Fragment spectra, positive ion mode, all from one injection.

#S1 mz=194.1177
peak(58.066, 148) C3H8N+
peak(89.060, 210)
peak(107.049, 26) C7H7O+
peak(120.081, 10)
peak(133.086, 48)
peak(135.044, 479) C8H7O2+
peak(136.048, 28)
peak(141.970, 17)
peak(142.979, 22)
peak(145.029, 46)
peak(149.060, 12)
peak(153.028, 50)
peak(170.973, 59)
peak(171.038, 51)
peak(177.055, 72)
peak(194.118, 999) precursor
-> Composition C11H16NO2+; not identified further. This scan alone may not settle the call. Estimated probability 0.91. Elutes at 0.0 min.

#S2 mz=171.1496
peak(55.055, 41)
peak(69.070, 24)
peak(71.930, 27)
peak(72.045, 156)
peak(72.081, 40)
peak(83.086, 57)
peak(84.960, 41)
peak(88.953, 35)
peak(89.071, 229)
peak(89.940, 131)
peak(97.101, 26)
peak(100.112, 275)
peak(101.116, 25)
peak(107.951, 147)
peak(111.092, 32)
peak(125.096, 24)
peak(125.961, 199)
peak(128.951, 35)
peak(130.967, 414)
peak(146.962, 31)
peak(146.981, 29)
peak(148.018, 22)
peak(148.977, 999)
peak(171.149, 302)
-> Ion formula probably C9H19N2O+. Some main peaks are unassigned, so the spectrum may be mixed. Elutes at 0.1 min.

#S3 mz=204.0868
peak(55.935, 75)
peak(60.045, 999) C2H6NO+
peak(73.029, 51) C3H5O2+
peak(84.045, 260) C4H6NO+
peak(84.960, 65)
peak(85.029, 110) C4H5O2+
peak(86.096, 112) C5H12N+
peak(99.044, 47) C5H7O2+
peak(105.934, 110)
peak(114.055, 55) C5H8NO2+
peak(123.946, 127)
peak(126.055, 535) C6H8NO2+
peak(128.951, 289)
peak(132.102, 52) C6H14NO2+
peak(135.946, 74)
peak(138.055, 377) C7H8NO2+
peak(139.982, 249)
peak(144.065, 147) C6H10NO3+
peak(146.962, 164)
peak(149.023, 48)
peak(153.956, 48)
peak(161.096, 154)
peak(163.940, 591)
peak(168.065, 54) C8H10NO3+
peak(181.951, 369)
peak(186.075, 45) C8H12NO4+
peak(186.957, 73)
peak(204.086, 130) precursor
-> Tentatively N-acetylglucosamine, CC(=O)NC1C(O)OC(CO)C(O)C1O or a related isomer (C8H15NO6, [M+H-H2O]+). Estimated probability 0.54. Elutes at 0.1 min.
Candidates, with the chance of each: 0.20 N-acetylglucosamine, CC(=O)NC1C(O)OC(CO)C(O)C1O as [M+H-H2O]+; 0.08 N-Acetyl-glucopyranosylamine, CC(=O)NC1OC(CO)C(O)C(O)C1O as [M+H-H2O]+; 0.06 CC1=NC2C(O1)OC(CO)C(O)C2O as [M+H]+; 0.04 N-Acetyl-D-Mannosamine, CC(=O)NC(C=O)C(O)C(O)C(O)CO as [M+H-H2O]+; 0.62 none of these

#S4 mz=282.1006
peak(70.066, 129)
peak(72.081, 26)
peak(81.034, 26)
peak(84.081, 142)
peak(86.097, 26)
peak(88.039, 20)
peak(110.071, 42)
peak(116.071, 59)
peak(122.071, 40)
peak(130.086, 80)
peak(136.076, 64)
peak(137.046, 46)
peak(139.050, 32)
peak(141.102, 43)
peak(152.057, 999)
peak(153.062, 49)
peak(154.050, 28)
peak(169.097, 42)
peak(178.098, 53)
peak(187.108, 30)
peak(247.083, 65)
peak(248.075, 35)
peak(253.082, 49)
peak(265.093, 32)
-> Ion formula probably C10H20NO6S+. This scan alone may not settle the call. Some main peaks are unassigned, so the spectrum may be mixed. Elutes at 0.4 min.

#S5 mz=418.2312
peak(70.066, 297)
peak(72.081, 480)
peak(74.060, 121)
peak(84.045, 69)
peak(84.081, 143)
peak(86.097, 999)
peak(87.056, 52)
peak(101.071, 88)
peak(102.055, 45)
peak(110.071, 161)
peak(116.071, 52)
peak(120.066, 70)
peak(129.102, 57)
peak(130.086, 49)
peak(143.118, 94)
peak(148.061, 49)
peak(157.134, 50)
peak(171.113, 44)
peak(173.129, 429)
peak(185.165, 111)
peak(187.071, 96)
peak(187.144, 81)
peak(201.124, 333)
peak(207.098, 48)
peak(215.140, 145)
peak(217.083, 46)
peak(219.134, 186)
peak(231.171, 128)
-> By mass alone: 116.071 C5H10NO2+, 101.071 C4H9N2O+, 87.056 C3H7N2O+, 86.097 C5H12N+, 84.081 C5H10N+, 84.045 C4H6NO+, 74.060 C3H8NO+, 72.081 C4H10N+, 70.066 C4H8N+. Possible markers: 86.097 (leucine or isoleucine immonium), 70.066 (proline immonium). No confident formula. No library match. Elutes at 0.7 min.

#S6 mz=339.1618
peak(60.045, 25)
peak(70.066, 197) C4H8N+
peak(72.081, 178) C4H10N+
peak(74.060, 58) C3H8NO+
peak(84.045, 66) C4H6NO+
peak(84.081, 312) C5H10N+
peak(86.097, 253) C5H12N+
peak(102.055, 67) C4H8NO2+
peak(110.072, 89) C5H8N3+
peak(116.071, 68) C5H10NO2+
peak(120.081, 599)
peak(121.084, 75)
peak(129.102, 90)
peak(130.086, 105) C6H12NO2+
peak(136.076, 51) C8H10NO+
peak(155.043, 127) C4H8N2NaO3+
peak(177.103, 429) C10H13N2O+
peak(178.073, 103)
peak(178.106, 96)
peak(205.098, 82) C11H13N2O2+
peak(208.069, 24)
peak(209.054, 27)
peak(224.078, 132) C10H12N2O4+•
peak(226.080, 936) C7H13N3NaO4+
peak(227.084, 74)
peak(235.145, 22)
peak(317.102, 22)
peak(339.165, 999) precursor
-> Ion formula probably C13H24N4NaO5+. This scan alone may not settle the call. Estimated probability 0.65. Elutes at 0.8 min.

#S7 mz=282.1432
peak(56.050, 71) C3H6N+
peak(60.045, 66) C2H6NO+
peak(70.066, 127) C4H8N+
peak(72.081, 126) C4H10N+
peak(74.060, 57) C3H8NO+
peak(84.045, 51) C4H6NO+
peak(84.081, 223) C5H10N+
peak(86.097, 134) C5H12N+
peak(87.044, 31) C4H7O2+
peak(89.060, 178) C4H9O2+
peak(104.053, 140)
peak(110.072, 71) C5H8N3+
peak(116.071, 33) C5H10NO2+
peak(120.081, 137)
peak(122.060, 31) C7H8NO+
peak(129.102, 69)
peak(130.087, 68) C6H12NO2+
peak(133.086, 77) C6H13O3+
peak(136.076, 46) C8H10NO+
peak(147.113, 35) C6H15N2O2+
peak(154.084, 63) C6H13NNaO2+
peak(159.113, 51) C7H15N2O2+
peak(169.059, 639) C5H10N2NaO3+
peak(170.061, 48)
peak(178.098, 41) C9H12N3O+
peak(242.034, 30)
peak(268.129, 120)
peak(282.142, 999) precursor
-> Ion C11H21N3NaO4+, likely [M+Na]+ of C11H21N3O4; structure open. Estimated probability 0.78. Elutes at 0.8 min.

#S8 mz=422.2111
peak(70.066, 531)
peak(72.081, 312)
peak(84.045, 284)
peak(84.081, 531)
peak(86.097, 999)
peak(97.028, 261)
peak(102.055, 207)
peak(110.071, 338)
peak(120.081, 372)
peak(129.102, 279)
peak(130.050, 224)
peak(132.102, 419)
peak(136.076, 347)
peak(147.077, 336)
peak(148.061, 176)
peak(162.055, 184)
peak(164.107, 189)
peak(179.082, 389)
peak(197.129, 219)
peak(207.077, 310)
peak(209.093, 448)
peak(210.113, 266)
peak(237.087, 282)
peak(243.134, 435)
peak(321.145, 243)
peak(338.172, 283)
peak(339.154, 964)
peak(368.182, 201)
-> By mass alone: 164.107 C10H14NO+, 147.077 C5H11N2O3+, 130.050 C5H8NO3+, 110.071 C5H8N3+, 102.055 C4H8NO2+, 86.097 C5H12N+, 84.081 C5H10N+, 84.045 C4H6NO+, 72.081 C4H10N+, 70.066 C4H8N+. Possible markers: 110.071 (histidine immonium), 86.097 (leucine or isoleucine immonium), 84.081 (lysine or pipecolate immonium). Ranked ion formulas (unconfirmed): C21H32N3O4S+ 0.28. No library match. Elutes at 0.8 min.

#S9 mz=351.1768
peak(70.066, 683) C4H8N+
peak(72.081, 225) C4H10N+
peak(84.045, 200) C4H6NO+
peak(84.081, 318) C5H10N+
peak(86.097, 800) C5H12N+
peak(102.055, 153) C4H8NO2+
peak(104.107, 160) C5H14NO+
peak(110.072, 174)
peak(116.071, 149) C5H10NO2+
peak(120.081, 999)
peak(129.103, 117)
peak(130.086, 118) C6H12NO2+
peak(132.102, 246) C6H14NO2+
peak(136.076, 258) C8H10NO+
peak(141.102, 154) C7H13N2O+
peak(156.066, 124) C7H10NO3+
peak(159.092, 111) C10H11N2+
peak(169.098, 109) C8H13N2O2+
peak(170.060, 136) C11H8NO+
peak(173.129, 125) C8H17N2O2+
peak(183.113, 116) C9H15N2O2+
peak(191.118, 498) C11H15N2O+
peak(219.135, 123) C9H19N2O4+
peak(251.138, 146) C13H19N2O3+
peak(267.134, 363) C13H19N2O4+
peak(297.144, 813) C14H21N2O5+
peak(298.148, 146)
peak(315.156, 138) C14H23N2O6+
-> Ion formula probably C14H27N2O8+. Estimated probability 0.57. Elutes at 0.8 min.

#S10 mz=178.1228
peak(55.935, 21)
peak(56.050, 25) C3H6N+
peak(58.066, 196) C3H8N+
peak(59.074, 13)
peak(61.011, 16)
peak(70.066, 16)
peak(73.029, 69)
peak(84.045, 27) C4H6NO+
peak(84.081, 26) C5H10N+
peak(88.022, 13)
peak(88.969, 15)
peak(91.054, 110) C7H7+
peak(104.053, 50)
peak(105.033, 23) C7H5O+
peak(119.049, 461) C8H7O+
peak(120.053, 39)
peak(123.092, 12)
peak(128.951, 73)
peak(130.050, 47)
peak(133.032, 28)
peak(135.946, 29)
peak(146.962, 48)
peak(149.012, 26)
peak(150.059, 17)
peak(153.956, 19)
peak(155.975, 14)
peak(158.962, 12)
peak(178.123, 999) precursor
-> Tentatively trimethyl(phenacyl)azanium, C[N+](C)(C)CC(=O)c1ccccc1 (C11H16NO, [M]+). Estimated probability 0.54. Elutes at 0.8 min.
Candidates for C11H16NO [M]+, with the chance of each: 0.54 trimethyl(phenacyl)azanium, C[N+](C)(C)CC(=O)c1ccccc1; 0.46 none of these

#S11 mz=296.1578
peak(60.045, 55) C2H6NO+
peak(69.070, 56) C5H9+
peak(70.066, 233) C4H8N+
peak(72.081, 239) C4H10N+
peak(74.060, 47) C3H8NO+
peak(81.033, 52) C5H5O+
peak(84.045, 122) C4H6NO+
peak(84.081, 737) C5H10N+
peak(86.097, 447) C5H12N+
peak(88.039, 75) C3H6NO2+
peak(110.071, 70) C5H8N3+
peak(116.070, 85) C5H10NO2+
peak(120.081, 133)
peak(122.071, 113) C6H8N3+
peak(126.055, 199) C6H8NO2+
peak(126.091, 102) C7H12NO+
peak(129.102, 132)
peak(130.087, 340) C6H12NO2+
peak(136.075, 63) C8H10NO+
peak(140.069, 115) C5H11NNaO2+
peak(147.113, 118) C6H15N2O2+
peak(154.086, 63) C8H12NO2+
peak(166.123, 32) C10H16NO+
peak(183.073, 65)
peak(197.090, 552) C7H14N2NaO3+
peak(198.092, 59)
peak(255.133, 74)
peak(296.158, 999) precursor
-> Ion C12H23N3NaO4+, likely [M+Na]+ of C12H23N3O4; structure open. Estimated probability 0.74. Elutes at 0.8 min.

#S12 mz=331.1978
peak(70.066, 71) C4H8N+
peak(72.081, 660) C4H10N+
peak(84.045, 37)
peak(84.081, 52) C5H10N+
peak(86.097, 999) C5H12N+
peak(89.071, 62) C3H9N2O+
peak(120.066, 36)
peak(127.087, 58) C6H11N2O+
peak(132.102, 114) C6H14NO2+
peak(141.102, 78) C7H13N2O+
peak(149.060, 148) C9H9O2+
peak(154.098, 58) C7H12N3O+
peak(155.082, 61) C7H11N2O2+
peak(169.097, 83) C8H13N2O2+
peak(182.093, 42) C8H12N3O2+
peak(183.077, 50) C8H11N2O3+
peak(185.165, 478) C10H21N2O+
peak(186.124, 417) C8H16N3O2+
peak(187.128, 32)
peak(199.181, 127) C11H23N2O+
peak(200.103, 71) C8H14N3O3+
peak(213.160, 213) C11H21N2O2+
peak(214.119, 107) C9H16N3O3+
peak(215.140, 69) C10H19N2O3+
peak(217.119, 40)
peak(233.150, 43) C10H21N2O4+
peak(313.188, 51) C14H25N4O4+
peak(314.208, 51)
-> Tentatively Asn-Val-Val, CC(C)C(NC(=O)C(NC(=O)C(N)CC(N)=O)C(C)C)C(=O)O or a related isomer (C14H26N4O5, [M+H]+). Likely class: Polypeptides. Estimated probability 0.52. Elutes at 0.9 min.
Candidates for C14H26N4O5 [M+H]+, with the chance of each: 0.37 Asn-Val-Val, CC(C)C(NC(=O)C(NC(=O)C(N)CC(N)=O)C(C)C)C(=O)O; 0.63 none of these

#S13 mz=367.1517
peak(60.045, 218) C2H6NO+
peak(70.066, 107) C4H8N+
peak(72.081, 210) C4H10N+
peak(84.081, 134) C5H10N+
peak(86.097, 163) C5H12N+
peak(110.071, 999)
peak(116.071, 110) C5H10NO2+
peak(120.081, 309)
peak(130.065, 132) C9H8N+
peak(138.066, 108)
peak(144.081, 172) C10H10N+
peak(146.060, 199) C9H8NO+
peak(156.081, 218) C11H10N+
peak(164.119, 181)
peak(188.071, 452) C11H10NO2+
peak(191.118, 165) C11H15N2O+
peak(202.085, 173)
peak(209.140, 726)
peak(229.098, 529) C13H13N2O2+
peak(235.083, 119) C12H13NO4+•
peak(237.135, 547) C13H19NO3+•
peak(251.151, 106)
peak(252.073, 108)
peak(258.113, 117) C15H16NO3+
peak(268.126, 177)
peak(276.123, 116) C15H18NO4+
peak(332.112, 235) C17H18NO6+
peak(349.140, 260) C17H21N2O6+
-> Ion formula probably C17H23N2O7+. This scan alone may not settle the call. Estimated probability 0.73. Elutes at 0.9 min.
Candidates for C17H22N2O7 [M+H]+, with the chance of each: 0.06 1-beta-D-Glucopyranosyl-L-tryptophan, NC(Cc1cn(C2OC(CO)C(O)C(O)C2O)c2ccccc12)C(=O)O; 0.04 Tryptophan 2-C-mannoside, NC(Cc1c(C2OC(CO)C(O)C(O)C2O)[nH]c2ccccc12)C(=O)O; 0.90 none of these

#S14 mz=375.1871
peak(70.066, 126) C4H8N+
peak(72.081, 165) C4H10N+
peak(84.045, 491) C4H6NO+
peak(84.081, 119) C5H10N+
peak(86.097, 999) C5H12N+
peak(87.056, 461) C3H7N2O+
peak(88.040, 130) C3H6NO2+
peak(102.055, 708) C4H8NO2+
peak(116.071, 226) C5H10NO2+
peak(129.066, 121) C5H9N2O2+
peak(132.102, 539) C6H14NO2+
peak(157.061, 204) C6H9N2O3+
peak(167.082, 135) C8H11N2O2+
peak(169.061, 138) C7H9N2O3+
peak(171.077, 142) C7H11N2O3+
peak(181.061, 373) C8H9N2O3+
peak(185.056, 179) C7H9N2O4+
peak(197.129, 144) C10H17N2O2+
peak(198.088, 151) C8H12N3O3+
peak(199.072, 377) C8H11N2O4+
peak(209.056, 164)
peak(216.098, 732) C8H14N3O4+
peak(226.083, 566) C9H12N3O4+
peak(243.134, 196) C11H19N2O4+
peak(244.093, 710) C9H14N3O5+
peak(277.118, 132) C14H17N2O4+
peak(281.113, 113) C13H17N2O5+
peak(294.144, 222) C14H20N3O4+
-> Tentatively Asn-Glu-Ile, CCC(C)C(NC(=O)C(CCC(=O)O)NC(=O)C(N)CC(N)=O)C(=O)O or a related isomer (C15H26N4O7, [M+H]+). Likely class: Polypeptides. Estimated probability 0.52. Elutes at 0.9 min.
Candidates for C15H26N4O7 [M+H]+, with the chance of each: 0.34 Asn-Glu-Ile, CCC(C)C(NC(=O)C(CCC(=O)O)NC(=O)C(N)CC(N)=O)C(=O)O; 0.03 Asn-Glu-Leu, CC(C)CC(NC(=O)C(CCC(=O)O)NC(=O)C(N)CC(N)=O)C(=O)O; 0.63 none of these

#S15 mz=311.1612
peak(60.045, 69) C2H6NO+
peak(70.066, 279) C4H8N+
peak(72.081, 78) C4H10N+
peak(84.045, 52) C4H6NO+
peak(84.081, 348) C5H10N+
peak(86.097, 214) C5H12N+
peak(99.056, 66) C4H7N2O+
peak(110.072, 68)
peak(116.071, 91) C5H10NO2+
peak(117.066, 82) C4H9N2O2+
peak(120.081, 346)
peak(126.092, 70) C7H12NO+
peak(129.102, 52)
peak(130.086, 148) C6H12NO2+
peak(140.071, 256) C7H10NO2+
peak(145.061, 54) C5H9N2O3+
peak(154.086, 46) C8H12NO2+
peak(166.087, 238) C9H12NO2+
peak(169.134, 194) C9H17N2O+
peak(197.129, 111) C10H17N2O2+
peak(199.069, 106)
peak(207.113, 47) C11H15N2O2+
peak(211.106, 69)
peak(248.128, 105) C14H18NO3+
peak(269.151, 49) C13H21N2O4+
peak(276.122, 120) C15H18NO4+
peak(294.133, 166) C15H20NO5+
peak(311.160, 999) precursor
-> Ion C15H23N2O5+, likely [M+H]+ of C15H22N2O5; structure open. Estimated probability 0.70. Elutes at 0.9 min.

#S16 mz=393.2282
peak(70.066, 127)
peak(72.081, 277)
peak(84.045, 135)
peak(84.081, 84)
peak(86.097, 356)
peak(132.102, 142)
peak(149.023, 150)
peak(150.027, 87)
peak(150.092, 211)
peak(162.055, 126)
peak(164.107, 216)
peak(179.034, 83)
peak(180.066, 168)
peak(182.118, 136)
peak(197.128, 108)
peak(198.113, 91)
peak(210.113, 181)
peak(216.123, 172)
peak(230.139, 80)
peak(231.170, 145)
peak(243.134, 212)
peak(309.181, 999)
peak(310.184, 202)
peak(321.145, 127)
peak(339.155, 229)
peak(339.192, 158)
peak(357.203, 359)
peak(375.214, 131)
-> By mass alone: 150.092 C9H12NO+, 86.097 C5H12N+, 84.081 C5H10N+, 84.045 C4H6NO+, 72.081 C4H10N+, 70.066 C4H8N+. Possible markers: 86.097 (leucine or isoleucine immonium). No confident formula. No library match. Elutes at 0.9 min.

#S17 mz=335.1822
peak(60.045, 84) C2H6NO+
peak(70.066, 151) C4H8N+
peak(72.081, 286) C4H10N+
peak(84.045, 92) C4H6NO+
peak(84.081, 143) C5H10N+
peak(86.097, 240) C5H12N+
peak(87.056, 72) C3H7N2O+
peak(104.053, 67)
peak(110.071, 71)
peak(114.091, 81) C6H12NO+
peak(116.071, 180) C5H10NO2+
peak(122.060, 311) C7H8NO+
peak(124.076, 133) C7H10NO+
peak(130.065, 70) C9H8N+
peak(132.102, 109) C6H14NO2+
peak(140.071, 91) C7H10NO2+
peak(150.058, 194)
peak(158.081, 167) C7H12NO3+
peak(159.093, 216)
peak(159.113, 999) C7H15N2O2+
peak(164.108, 67) C10H14NO+
peak(187.108, 245) C8H15N2O3+
peak(213.124, 86) C10H17N2O3+
peak(235.145, 184) C13H19N2O2+
peak(281.150, 927) C14H21N2O4+
peak(282.152, 160)
peak(299.159, 74)
peak(317.114, 110)
-> Ion C14H27N2O7+, likely [M+H]+ of C14H26N2O7; structure open. Estimated probability 0.73. Elutes at 1.0 min.

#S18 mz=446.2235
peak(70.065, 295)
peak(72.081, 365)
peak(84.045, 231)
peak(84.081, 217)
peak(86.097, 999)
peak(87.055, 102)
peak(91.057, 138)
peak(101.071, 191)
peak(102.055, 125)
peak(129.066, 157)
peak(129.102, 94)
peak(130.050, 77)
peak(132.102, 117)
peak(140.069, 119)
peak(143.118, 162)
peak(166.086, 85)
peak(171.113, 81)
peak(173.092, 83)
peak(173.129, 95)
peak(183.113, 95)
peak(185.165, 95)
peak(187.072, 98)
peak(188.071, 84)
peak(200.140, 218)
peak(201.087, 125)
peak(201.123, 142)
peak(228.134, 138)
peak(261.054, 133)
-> By mass alone: 173.092 C7H13N2O3+, 143.118 C7H15N2O+, 132.102 C6H14NO2+, 130.050 C5H8NO3+, 129.066 C5H9N2O2+, 102.055 C4H8NO2+, 101.071 C4H9N2O+, 87.055 C3H7N2O+, 86.097 C5H12N+, 84.081 C5H10N+, 84.045 C4H6NO+, 72.081 C4H10N+, 70.065 C4H8N+. Possible markers: 86.097 (leucine or isoleucine immonium), 84.081 (lysine or pipecolate immonium), 84.045 (glutamate or glutamine fragment). No confident formula. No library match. Elutes at 1.0 min.

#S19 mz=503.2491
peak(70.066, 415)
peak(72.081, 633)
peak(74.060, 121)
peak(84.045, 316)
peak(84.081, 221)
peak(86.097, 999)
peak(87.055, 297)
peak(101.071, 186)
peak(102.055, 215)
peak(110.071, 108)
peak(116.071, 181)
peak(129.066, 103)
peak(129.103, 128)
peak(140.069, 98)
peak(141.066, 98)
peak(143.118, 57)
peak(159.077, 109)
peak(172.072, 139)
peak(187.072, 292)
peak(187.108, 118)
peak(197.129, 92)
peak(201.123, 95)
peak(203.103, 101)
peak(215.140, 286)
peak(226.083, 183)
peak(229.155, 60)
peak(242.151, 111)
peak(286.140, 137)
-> By mass alone: 159.077 C6H11N2O3+, 143.118 C7H15N2O+, 141.066 C6H9N2O2+, 116.071 C5H10NO2+, 102.055 C4H8NO2+, 101.071 C4H9N2O+, 87.055 C3H7N2O+, 86.097 C5H12N+, 84.081 C5H10N+, 84.045 C4H6NO+, 74.060 C3H8NO+, 72.081 C4H10N+, 70.066 C4H8N+. Possible markers: 86.097 (leucine or isoleucine immonium), 84.081 (lysine or pipecolate immonium), 84.045 (glutamate or glutamine fragment). No confident formula. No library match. Elutes at 1.1 min.

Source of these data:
Species: Mus musculus
MS platform: QExactive
Study design: Male DBA/2J mice were treated chronically with paroxetine, an SSRI antidepressant, or vehicle for two weeks. Fecal pellets were collected after 1 and 2 weeks to test how the drug changes the fecal metabolome, especially bile acids.
Sample: time: 2 weeks; material: feces; strain: DBA/2J
Title: Mouse Paroxetine administration
